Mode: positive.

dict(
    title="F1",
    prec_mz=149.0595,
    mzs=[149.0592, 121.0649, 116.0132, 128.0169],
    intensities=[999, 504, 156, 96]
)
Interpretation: Likely formula C9H8O2 ([M+H]+, ion C9H9O2+). (p = 0.84). RT = 2.5 min.
Peaks: 121.0649 = C8H9O+ loss of CO | 149.0592 = C9H9O2+ (precursor)

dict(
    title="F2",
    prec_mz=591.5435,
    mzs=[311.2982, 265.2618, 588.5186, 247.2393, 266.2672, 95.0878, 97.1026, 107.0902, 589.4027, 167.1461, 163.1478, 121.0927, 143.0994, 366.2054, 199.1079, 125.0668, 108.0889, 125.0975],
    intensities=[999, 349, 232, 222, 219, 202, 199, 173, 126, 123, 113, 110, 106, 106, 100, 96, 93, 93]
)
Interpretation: By mass alone: 163.1478 C12H19+. No formula scored well. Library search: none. RT = 9.4 min

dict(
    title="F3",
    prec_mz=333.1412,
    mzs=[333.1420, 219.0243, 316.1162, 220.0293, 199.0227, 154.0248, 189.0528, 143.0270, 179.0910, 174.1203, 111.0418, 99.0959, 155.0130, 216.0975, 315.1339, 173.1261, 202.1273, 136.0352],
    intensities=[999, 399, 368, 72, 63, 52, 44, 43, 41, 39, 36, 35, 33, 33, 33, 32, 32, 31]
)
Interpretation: Likely Flecainide meta-O-dealkylated, O=C(NCC1CCCCN1)c1cc(O)ccc1OCC(F)(F)F (C15H19F3N2O3, [M+H]+). (p = 0.82). RT = 2.5 min.
Candidates for C15H19F3N2O3 [M+H]+, with the chance of each: Flecainide meta-O-dealkylated, O=C(NCC1CCCCN1)c1cc(O)ccc1OCC(F)(F)F: 0.82 | other: 0.18
Peaks: 111.0418 = C4H6F3+ | 199.0227 = C9H4F3NO+• | 216.0975 = C11H13F3N+ loss of C4H7NO3 | 219.0243 = C9H6F3O3+ (piece *C(=O)c1cc(O)ccc1OCC(F)(F)F) | 316.1162 = C15H17F3NO3+ loss of NH3 | 333.1420 = C15H20F3N2O3+ (precursor)

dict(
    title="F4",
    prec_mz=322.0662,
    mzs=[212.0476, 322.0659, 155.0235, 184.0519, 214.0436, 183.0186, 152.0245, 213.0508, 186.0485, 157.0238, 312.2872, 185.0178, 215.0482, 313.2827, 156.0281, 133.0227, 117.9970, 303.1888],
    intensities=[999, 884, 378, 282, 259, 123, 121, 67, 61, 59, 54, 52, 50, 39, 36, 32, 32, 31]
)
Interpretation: Likely Clopidogrel, COC(=O)C(c1ccccc1Cl)N1CCc2sccc2C1 (C16H16ClNO2S, [M+H]+). A better scan would help confirm this. (p = 0.74). RT = 3.8 min.
Candidates for C16H16ClNO2S [M+H]+, with the chance of each: Clopidogrel, COC(=O)C(c1ccccc1Cl)N1CCc2sccc2C1: 0.74 | COC(=O)C(c1ccccc1Cl)N1CCc2ccsc2C1: 0.12 | other: 0.14
Peaks: 184.0519 = C9H11ClNO+ loss of C7H6OS | 185.0178 = C9H10ClS+ loss of C7H7NO2 | 212.0476 = C10H11ClNO2+ loss of C6H6S | 214.0436 = C10H13ClNS+ loss of C6H4O2 | 322.0659 = C16H17ClNO2S+ (precursor)

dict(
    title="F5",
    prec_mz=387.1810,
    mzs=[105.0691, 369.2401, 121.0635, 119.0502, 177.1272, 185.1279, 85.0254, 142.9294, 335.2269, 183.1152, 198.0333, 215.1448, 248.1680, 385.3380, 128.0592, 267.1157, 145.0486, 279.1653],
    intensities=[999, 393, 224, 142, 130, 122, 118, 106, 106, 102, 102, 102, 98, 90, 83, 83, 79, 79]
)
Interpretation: Likely formula C22H26O6 ([M+H]+, ion C22H27O6+). (p = 0.71). RT = 3.6 min.
Candidates for C22H26O6 [M+H]+, with the chance of each: Cc1ccc(C2OC3COC(c4ccc(C)cc4)OC3C(C(O)CO)O2)cc1: 0.39 | Cc1cccc(C2OC3COC(c4cccc(C)c4)OC3C(C(O)CO)O2)c1: 0.10 | Cc1ccc(C2OC3COC(c4ccccc4C)OC3C(C(O)CO)O2)cc1: 0.05 | Cc1ccccc1C1OC2COC(c3ccccc3C)OC2C(C(O)CO)O1: 0.05 | other: 0.41
Peaks: 105.0691 = C8H9+ | 121.0635 = C8H9O+ | 145.0486 = C6H9O4+ | 177.1272 = C12H17O+ | 183.1152 = C14H15+ | 267.1157 = C21H15+ loss of CH12O6

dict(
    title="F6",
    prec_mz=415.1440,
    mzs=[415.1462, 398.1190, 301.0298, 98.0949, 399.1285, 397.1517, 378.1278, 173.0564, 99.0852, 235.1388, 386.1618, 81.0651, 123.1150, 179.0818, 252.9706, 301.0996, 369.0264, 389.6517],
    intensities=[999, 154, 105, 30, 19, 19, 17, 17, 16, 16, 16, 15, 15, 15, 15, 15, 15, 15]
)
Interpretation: [M+H]+ of C17H20F6N2O3; best candidate, uncertain: flecainide, O=C(NCC1CCCCN1)c1cc(OCC(F)(F)F)ccc1OCC(F)(F)F. Likely class: Benzene and substituted derivatives. (p = 0.56). RT = 3.0 min.
Candidates for C17H20F6N2O3 [M+H]+, with the chance of each: flecainide, O=C(NCC1CCCCN1)c1cc(OCC(F)(F)F)ccc1OCC(F)(F)F: 0.56 | O=C(NCC1CCCCN1)c1cc(OCC(F)(F)F)cc(OCC(F)(F)F)c1: 0.04 | O=C(NCC1CCCCN1)c1ccc(OCC(F)(F)F)c(OCC(F)(F)F)c1: 0.04 | other: 0.36
Peaks: 173.0564 = C9H8F3+ | 301.0298 = C11H7F6O3+ loss of C6H14N2 | 398.1190 = C17H18F6NO3+ loss of NH3 | 415.1462 = C17H21F6N2O3+ (precursor)

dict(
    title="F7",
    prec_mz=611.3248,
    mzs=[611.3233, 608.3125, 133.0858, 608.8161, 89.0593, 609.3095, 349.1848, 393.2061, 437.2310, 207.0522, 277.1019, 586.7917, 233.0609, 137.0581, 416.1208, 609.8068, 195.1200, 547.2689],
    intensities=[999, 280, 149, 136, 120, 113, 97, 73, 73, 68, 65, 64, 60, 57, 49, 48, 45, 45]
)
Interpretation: By mass alone: 133.0858 C6H13O3+, 89.0593 C4H9O2+. Commonly read as 133.0858 (polyethylene glycol unit), 89.0593 (polyethylene glycol unit), though other structures fit. No formula scored well. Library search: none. RT = 2.7 min

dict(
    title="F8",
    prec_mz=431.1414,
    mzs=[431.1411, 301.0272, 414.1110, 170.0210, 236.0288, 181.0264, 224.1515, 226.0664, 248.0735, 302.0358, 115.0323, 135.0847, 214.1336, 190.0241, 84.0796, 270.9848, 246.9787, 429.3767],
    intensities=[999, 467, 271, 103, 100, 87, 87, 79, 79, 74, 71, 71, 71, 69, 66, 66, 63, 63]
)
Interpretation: By mass alone: 84.0796 C5H10N+. No formula scored well. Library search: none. RT = 2.8 min

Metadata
Source: Homo sapiens
Acquired on: maXis
Sample: clinical group: healthy; method: reverse phase C18, ESI positive, maXis II; extract: methanol-water (1:1); material: feces
Project: twin study
Tags: fecal, NAFLD, twins
